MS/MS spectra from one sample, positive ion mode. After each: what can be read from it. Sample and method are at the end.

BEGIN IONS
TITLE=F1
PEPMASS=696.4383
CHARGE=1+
89.0599 100 C4H9O2+ (piece *CCOCCO)
133.0860 59 C6H13O3+ (piece *CCOCCOCCO)
87.0442 17 C4H7O2+
177.1123 16 C8H17O4+ (piece *CCOCCOCCOCCO)
131.0704 5 C6H11O3+
175.0967 3
221.1387 2
73.0651 2
END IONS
Likely HO-PEG15-OH, OCCOCCOCCOCCOCCOCCOCCOCCOCCOCCOCCOCCOCCOCCOCCO (C30H62O16, [M+NH4]+). Observed at 2.6 min.
Chance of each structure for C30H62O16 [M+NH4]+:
- HO-PEG15-OH, OCCOCCOCCOCCOCCOCCOCCOCCOCCOCCOCCOCCOCCOCCOCCO: 0.89
- not listed: 0.11

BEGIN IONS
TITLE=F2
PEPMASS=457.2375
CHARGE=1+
85.0286 100 C4H5O2+
457.2371 58 C22H37N2O6S+ (precursor)
147.1170 16 C11H15+
144.1021 15 C7H14NO2+
133.1013 14 C10H13+
60.0813 13 C3H10N+
105.0700 13 C8H9+
130.0864 12 C6H12NO2+
81.0701 11 C6H9+
277.1432 8 C16H21O4+ (C6H16N2O2S lost)
91.0543 6 C7H7+
175.1119 6 C12H15O+
183.0653 5 C9H11O4+
88.0394 4 C3H6NO2+
93.0700 4 C7H9+
131.0855 4
119.0857 4
84.0810 4
79.0545 3
151.0757 3
336.2169 3
157.0498 3
END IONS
Best ion formula, uncertain: C22H37N2O6S+. Observed at 2.6 min.

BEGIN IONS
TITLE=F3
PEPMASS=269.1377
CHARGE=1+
130.0500 100
233.1175 84 C14H17O3+ (2 H2O lost)
187.1119 69 C13H15O+ (CH6O4 lost)
251.1277 50 C14H19O4+ (H2O lost)
205.1227 47 C13H17O2+ (CH2O2 + H2O lost)
215.1071 42 C14H15O2+ (3 H2O lost)
95.0856 38 C7H11+ (C7H10O5 lost)
123.0805 38 C8H11O+ (C6H10O4 lost)
137.0598 33 C8H9O2+ (C6H12O3 lost)
169.1012 33 C13H13+ (CH8O5 lost)
269.1377 33 C14H21O5+ (precursor)
191.1068 28 C12H15O2+ (C2H6O3 lost)
145.1013 26 C11H13+ (C3H8O5 lost)
109.0649 24 C7H9O+ (C7H12O4 lost)
81.0701 24 C6H9+ (C8H12O5 lost)
84.0446 23
129.0654 22
147.0766 22
131.0856 21 C10H11+ (C4H10O5 lost)
173.0960 20 C12H13O+ (C2H8O4 lost)
209.1174 18 C12H17O3+ (C2H4O2 lost)
159.1170 17 C12H15+ (C2H6O5 lost)
END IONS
Best ion formula, uncertain: C14H21O5+. This scan alone may not settle the call. Observed at 2.6 min.

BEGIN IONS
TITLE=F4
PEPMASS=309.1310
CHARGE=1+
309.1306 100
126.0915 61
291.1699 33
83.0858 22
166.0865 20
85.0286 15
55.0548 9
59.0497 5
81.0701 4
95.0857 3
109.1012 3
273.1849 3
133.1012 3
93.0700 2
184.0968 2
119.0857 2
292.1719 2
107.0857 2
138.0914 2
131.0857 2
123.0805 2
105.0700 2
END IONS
Best ion formula, uncertain: C14H22NaO6+. Another ion of the same compound would help confirm this. Observed at 2.6 min.

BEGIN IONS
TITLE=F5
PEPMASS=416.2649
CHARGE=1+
416.2648 100 C21H38NO7+ (precursor)
85.0286 45 C4H5O2+
99.0806 38 C6H11O+
71.0859 29 C5H11+
60.0813 20 C3H10N+
321.1696 8 C18H25O5+ (C3H13NO2 lost)
177.1274 8 C12H17O+
81.0701 8 C6H9+
144.1021 8 C7H14NO2+
81.0338 6 C5H5O+
151.1120 6 C10H15O+
191.1432 6 C13H19O+
67.0547 5 C5H7+
93.0700 5 C7H9+
95.0856 5 C7H11+
159.1170 5 C12H15+
219.1382 4 C14H19O2+ (C7H19NO5 lost)
109.1013 4 C8H13+
133.1014 4 C10H13+
107.0857 3 C8H11+
79.0545 3 C6H7+
123.1169 3 C9H15+
END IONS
Tentatively the lipid CAR 14:2;O3 (C21H37NO7, [M+H]+). Observed at 2.6 min.

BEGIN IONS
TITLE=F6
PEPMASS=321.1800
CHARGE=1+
196.0971 100 C10H14NO3+ (C7H11NO lost)
321.1807 69 C17H25N2O4+ (precursor)
126.0915 36 C7H12NO+ (C10H13NO3 lost)
178.0865 23 C10H12NO2+ (C7H13NO2 lost)
83.0858 19 C6H11+
221.1538 13 C14H21O2+ (C3H4N2O2 lost)
55.0548 9 C4H7+
130.0653 8 C9H8N+ (C8H17NO4 lost)
131.0688 8
303.1616 6
197.1003 6
119.0857 5 C9H11+
203.1434 5 C14H19O+ (C3H6N2O3 lost)
93.0700 5 C7H9+
175.1484 5 C13H19+ (C4H6N2O4 lost)
95.0856 4
150.0915 4
180.1019 4
165.0913 4
285.1492 4
81.0702 4
133.1013 4
END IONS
Best ion formula, uncertain: C17H25N2O4+. Observed at 2.6 min.

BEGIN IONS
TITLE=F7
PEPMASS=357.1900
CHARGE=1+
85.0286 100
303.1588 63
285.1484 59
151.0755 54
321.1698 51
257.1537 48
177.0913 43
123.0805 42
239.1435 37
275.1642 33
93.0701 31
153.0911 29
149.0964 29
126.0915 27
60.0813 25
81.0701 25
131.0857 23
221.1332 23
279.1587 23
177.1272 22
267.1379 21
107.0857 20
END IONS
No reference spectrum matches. Formula: undetermined. Losses from the precursor: 2 H2O to 321.1698, 3 H2O to 303.1588, C6H12O6 to 177.1272. Fragments with one fitting formula: 149.0964 C10H13O+, 131.0857 C10H11+, 107.0857 C8H11+, 93.0701 C7H9+, 85.0286 C4H5O2+, 81.0701 C6H9+, 60.0813 C3H10N+. Commonly read as 85.0286 (the acylcarnitine marker), though other structures fit. Observed at 2.6 min.

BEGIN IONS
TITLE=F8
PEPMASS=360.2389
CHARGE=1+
183.1014 100 C10H15O3+ (C8H19NO3 lost)
360.2385 80 C18H34NO6+ (precursor)
324.2170 74 C18H30NO4+ (2 H2O lost)
95.0856 46 C7H11+
62.0606 44 C2H8NO+
139.1119 31 C9H15O+
113.0962 28 C7H13O+
184.1048 27
121.1013 27 C9H13+
157.1226 26 C9H17O2+
221.1540 25
93.0700 22 C7H9+
85.0286 22 C4H5O2+
114.0664 22
306.2060 21 C18H28NO3+ (3 H2O lost)
81.0701 20 C6H9+
161.1327 18 C12H17+ (C6H17NO6 lost)
60.0813 17 C3H10N+
122.0272 15
119.0856 14 C9H11+
203.1434 13
166.0863 12 C9H12NO2+ (C9H22O4 lost)
END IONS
Best ion formula, uncertain: C18H34NO6+. Observed at 2.6 min.

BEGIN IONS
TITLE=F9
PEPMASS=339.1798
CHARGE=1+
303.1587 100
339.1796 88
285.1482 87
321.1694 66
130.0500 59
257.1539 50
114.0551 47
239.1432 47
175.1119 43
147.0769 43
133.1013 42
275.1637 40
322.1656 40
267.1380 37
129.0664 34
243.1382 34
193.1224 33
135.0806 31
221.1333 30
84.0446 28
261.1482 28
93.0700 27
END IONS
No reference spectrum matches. Formula: undetermined. Losses from the precursor: H2O to 321.1694, 2 H2O to 303.1587, 3 H2O to 285.1482, CH2O2 + H2O to 275.1637. Fragments with one fitting formula: 133.1013 C10H13+, 130.0500 C5H8NO3+, 114.0551 C5H8NO2+, 93.0700 C7H9+, 84.0446 C4H6NO+. Commonly read as 84.0446 (glutamate or glutamine fragment), though other structures fit. Observed at 2.6 min.

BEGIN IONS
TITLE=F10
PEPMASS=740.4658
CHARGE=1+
89.0599 100 C4H9O2+ (piece *CCOCCO)
133.0861 57 C6H13O3+ (piece *CCOCCOCCO)
87.0443 18 C4H7O2+
177.1124 15 C8H17O4+ (piece *CCOCCOCCOCCO)
131.0704 5 C6H11O3+
175.0968 3
447.3478 2
73.0652 2
107.0704 2
END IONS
Likely HO-PEG16-OH, OCCOCCOCCOCCOCCOCCOCCOCCOCCOCCOCCOCCOCCOCCOCCOCCO (C32H66O17, [M+NH4]+). Observed at 2.6 min.
Chance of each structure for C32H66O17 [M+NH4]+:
- HO-PEG16-OH, OCCOCCOCCOCCOCCOCCOCCOCCOCCOCCOCCOCCOCCOCCOCCOCCO: 0.84
- not listed: 0.16

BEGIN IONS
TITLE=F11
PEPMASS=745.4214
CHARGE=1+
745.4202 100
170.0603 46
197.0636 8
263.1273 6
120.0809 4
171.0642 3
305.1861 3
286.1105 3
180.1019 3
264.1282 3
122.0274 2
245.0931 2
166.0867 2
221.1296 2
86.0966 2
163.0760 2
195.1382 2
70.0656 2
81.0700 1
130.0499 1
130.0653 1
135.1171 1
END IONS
Best ion formula, uncertain: C32H66NaO17+. Another ion of the same compound would help confirm this. Observed at 2.7 min.

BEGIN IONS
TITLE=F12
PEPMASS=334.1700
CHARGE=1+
135.1169 100 C10H15+ (C5H13NO5S lost)
195.1381 63 C12H19O2+ (C3H9NO3S lost)
85.0286 58 C4H5O2+
122.0271 48 C3H8NO2S+
88.0395 34 C3H6NO2+
153.1276 28 C10H17O+ (C5H11NO4S lost)
177.1276 28 C12H17O+ (C3H11NO4S lost)
93.0700 28 C7H9+
149.1327 23 C11H17+ (C4H11NO5S lost)
125.0598 22 C7H9O2+
79.0545 19 C6H7+
133.1013 17 C10H13+
139.0755 16 C8H11O2+ (C7H17NO3S lost)
86.0319 16
81.0701 15 C6H9+
107.0856 15 C8H11+
317.1409 13 C15H25O5S+ (NH3 lost)
95.0856 12 C7H11+
97.0649 10 C6H9O+
334.1677 10 C15H28NO5S+ (precursor)
316.1577 10 C15H26NO4S+ (H2O lost)
213.1487 9 C12H21O3+ (C3H7NO2S lost)
END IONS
Best ion formula, uncertain: C15H28NO5S+. Observed at 2.7 min.

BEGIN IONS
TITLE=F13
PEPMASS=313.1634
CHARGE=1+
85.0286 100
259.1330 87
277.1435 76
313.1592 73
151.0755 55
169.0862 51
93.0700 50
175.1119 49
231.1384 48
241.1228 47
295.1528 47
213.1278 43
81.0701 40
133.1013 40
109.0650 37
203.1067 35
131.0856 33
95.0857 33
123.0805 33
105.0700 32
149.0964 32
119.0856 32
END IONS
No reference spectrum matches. Formula: undetermined. Losses from the precursor: H2O to 295.1528, 2 H2O to 277.1435, 3 H2O to 259.1330, C6H12O6 to 133.1013. Fragments with one fitting formula: 149.0964 C10H13O+, 133.1013 C10H13+, 131.0856 C10H11+, 119.0856 C9H11+, 105.0700 C8H9+, 95.0857 C7H11+, 93.0700 C7H9+, 85.0286 C4H5O2+, 81.0701 C6H9+. Observed at 2.7 min.

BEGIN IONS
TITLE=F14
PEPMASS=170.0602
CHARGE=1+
170.0603 100 C11H8NO+ (precursor)
115.0544 11 C9H7+ (C2HNO lost)
142.0653 10 C10H8N+ (CO lost)
END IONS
The ion is C11H8NO+. Observed at 2.7 min.
Chance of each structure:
- 3-amino-2-naphthoic acid, Nc1cc2ccccc2cc1C(=O)O as [M+H-H2O]+: 0.13
- Indoleacrylic acid, O=C(O)C=Cc1c[nH]c2ccccc12 as [M+H-H2O]+: 0.04
- pyrrolo[1,2-a]indol-4-one, O=C1c2ccccc2-n2cccc21 as [M+H]+: 0.04
- 2H-indeno[1,2-c]pyrrol-4-one, O=C1c2ccccc2-c2c[nH]cc21 as [M+H]+: 0.03
- 1H-indeno[1,2-b]pyrrol-4-one, O=C1c2ccccc2-c2[nH]ccc21 as [M+H]+: 0.03
- not listed: 0.73

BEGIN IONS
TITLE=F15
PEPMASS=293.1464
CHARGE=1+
293.1470 100 C13H22N2NaO4+ (precursor)
169.0586 14 C5H10N2NaO3+ (C8H12O lost)
276.1205 12 C13H19NNaO4+ (NH3 lost)
152.0320 12 C5H7NNaO3+ (C8H15NO lost)
151.0479 11 C5H8N2NaO2+ (C8H14O2 lost)
120.0809 9 C8H10N+ (C5H12NNaO4 lost)
123.0530 3 C4H8N2NaO+ (C9H14O3 lost)
211.1326 3 C12H19O3+ (CH3N2NaO lost)
248.1268 2 C12H19NNaO3+ (CH3NO lost)
165.1276 2 C11H17O+ (C2H5N2NaO3 lost)
71.0495 2 C4H7O+
275.1313 2
151.1121 1 C10H15O+ (C3H7N2NaO3 lost)
81.0701 1 C6H9+
124.0372 1 C4H7NNaO2+ (C9H15NO2 lost)
166.0862 1 C9H12NO2+ (C4H10NNaO2 lost)
133.1011 1 C10H13+ (C3H9N2NaO4 lost)
95.0855 1 C7H11+ (C6H11N2NaO4 lost)
153.1275 1 C10H17O+ (C3H5N2NaO3 lost)
230.1180 1
109.1012 1 C8H13+ (C5H9N2NaO4 lost)
111.0442 1 C6H7O2+ (C7H15N2NaO2 lost)
END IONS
Tentatively the lipid FA 8:1 amide of glutamine (C13H22N2O4, [M+Na]+). Observed at 2.7 min.

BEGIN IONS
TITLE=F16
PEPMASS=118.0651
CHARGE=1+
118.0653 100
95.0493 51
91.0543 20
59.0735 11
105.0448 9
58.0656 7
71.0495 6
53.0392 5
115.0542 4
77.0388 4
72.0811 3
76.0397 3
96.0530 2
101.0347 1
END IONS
The ion is C8H8N+. Observed at 2.7 min.

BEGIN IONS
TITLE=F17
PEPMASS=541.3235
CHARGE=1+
130.0500 100 C5H8NO3+
271.1652 52 C13H23N2O4+
147.0765 49 C5H11N2O3+
129.0659 40 C5H9N2O2+
125.0962 33 C8H13O+
84.0446 25 C4H6NO+
101.0711 24 C4H9N2O+
254.1386 14 C13H20NO4+
97.1013 14 C7H13+
142.1228 13 C8H16NO+
83.0606 9 C4H7N2+
55.0548 6 C4H7+
253.1548 4 C13H21N2O3+
83.0857 3
173.0559 3
272.1682 3
225.1599 2
END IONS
Best ion formula, uncertain: C26H45N4O8+. Observed at 2.7 min.

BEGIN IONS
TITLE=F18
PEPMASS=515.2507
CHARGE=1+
130.0500 100 C5H8NO3+
170.0602 54 C11H8NO+
147.0766 47 C5H11N2O3+
271.1652 46 C13H23N2O4+
129.0659 40 C5H9N2O2+
125.0962 33 C8H13O+
84.0446 24 C4H6NO+
101.0710 23 C4H9N2O+
97.1013 13 C7H13+
254.1386 12 C13H20NO4+
142.1228 12 C8H16NO+
83.0606 9 C4H7N2+
55.0548 7 C4H7+
253.1548 4 C13H21N2O3+
272.1683 3
171.0637 3
83.0857 3
131.0536 3
173.0557 3
245.0923 2
END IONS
Best ion formula, uncertain: C26H35N4O7+. Likely class: Carboxylic acids and derivatives. Observed at 2.7 min.

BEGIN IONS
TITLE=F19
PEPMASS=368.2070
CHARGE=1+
85.0286 100 C4H5O2+
368.2074 92 C19H30NO6+ (precursor)
119.0857 31 C9H11+
60.0813 25 C3H10N+
189.0912 24 C12H13O2+ (C7H17NO4 lost)
161.0963 22 C11H13O+
147.0806 20 C10H11O+
105.0700 14 C8H9+
107.0492 10 C7H7O+
144.1020 9 C7H14NO2+
171.0807 8 C12H11O+ (C7H19NO5 lost)
91.0544 7 C7H7+
133.1013 6 C10H13+
143.0857 6 C11H11+
207.1018 5 C12H15O3+ (C7H15NO3 lost)
157.0498 5 C7H9O4+
291.1225 5 C16H19O5+ (C3H11NO lost)
145.0649 5 C10H9O+
129.0700 4 C10H9+
249.1122 4
165.0913 4
179.1068 4
END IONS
Tentatively the lipid CAR 12:4;O2 (C19H29NO6, [M+H]+). Observed at 2.7 min.

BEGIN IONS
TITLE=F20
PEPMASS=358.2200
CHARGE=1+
358.2226 100 C18H32NO6+ (precursor)
85.0286 98 C4H5O2+
151.1119 33 C10H15O+
133.1012 32 C10H13+
60.0813 25 C3H10N+
253.1434 19 C14H21O4+ (C4H11NO2 lost)
179.1068 18 C11H15O2+ (C7H17NO4 lost)
126.0914 14 C7H12NO+
322.2013 13 C18H28NO4+ (2 H2O lost)
109.1013 10 C8H13+
119.0856 9 C9H11+
161.0963 9 C11H13O+ (C7H19NO5 lost)
144.1020 8 C7H14NO2+
299.1484 7 C15H23O6+ (C3H9N lost)
86.0966 7 C5H12N+
91.0543 7 C7H7+
62.0605 6 C2H8NO+
340.2119 6 C18H30NO5+ (H2O lost)
107.0857 6 C8H11+
81.0701 5 C6H9+
137.0962 5 C9H13O+
67.0546 4 C5H7+
END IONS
Likely the lipid CAR 11:2;O2 (C18H31NO6, [M+H]+). Observed at 2.7 min.

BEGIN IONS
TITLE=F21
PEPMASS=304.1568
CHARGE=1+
191.1068 100 C12H15O2+ (C2H11NO2S lost)
209.1174 79 C12H17O3+ (C2H9NOS lost)
145.1013 55 C11H13+ (C3H13NO4S lost)
227.1281 45 C12H19O4+ (C2H7NS lost)
163.1119 45 C11H15O+ (C3H11NO3S lost)
287.1309 44 C14H23O4S+ (NH3 lost)
173.0962 28 C12H13O+ (C2H13NO3S lost)
121.1012 27 C9H13+ (C5H13NO4S lost)
131.0856 25 C10H11+ (C4H15NO4S lost)
180.1020 21 C10H14NO2+ (C4H12O2S lost)
149.0963 20 C10H13O+ (C4H13NO3S lost)
107.0492 18 C7H7O+ (C7H19NO3S lost)
135.1168 14 C10H15+ (C4H11NO4S lost)
181.1221 13 C11H17O2+ (C3H9NO2S lost)
304.1573 12 C14H26NO4S+ (precursor)
223.0791 9 C12H15O2S+ (C2H11NO2 lost)
119.0856 9 C9H11+ (C5H15NO4S lost)
81.0701 8 C6H9+
97.0649 8 C6H9O+
67.0546 7 C5H7+
241.0893 7 C12H17O3S+ (C2H9NO lost)
79.0544 7 C6H7+
END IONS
Best ion formula, uncertain: C14H26NO4S+. This scan alone may not settle the call. Observed at 2.7 min.

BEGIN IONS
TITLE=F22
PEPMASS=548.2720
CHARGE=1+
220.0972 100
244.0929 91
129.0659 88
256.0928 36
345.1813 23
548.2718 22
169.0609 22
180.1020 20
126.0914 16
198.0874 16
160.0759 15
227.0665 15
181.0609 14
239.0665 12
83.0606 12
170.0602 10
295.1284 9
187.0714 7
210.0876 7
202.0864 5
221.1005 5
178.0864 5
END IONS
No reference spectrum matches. Formula: undetermined. Fragments with one fitting formula: 169.0609 C7H9N2O3+, 129.0659 C5H9N2O2+, 83.0606 C4H7N2+. Observed at 2.7 min.

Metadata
Source: Homo sapiens
Mass spectrometer: Q Exactive
Sample: method: C18 positive ESI, Q Exactive; extract: methanol; material: urine; clinical group: healthy
Title: Amerindians UrbanizationGradient
Keywords: feces, urine, skin, urban
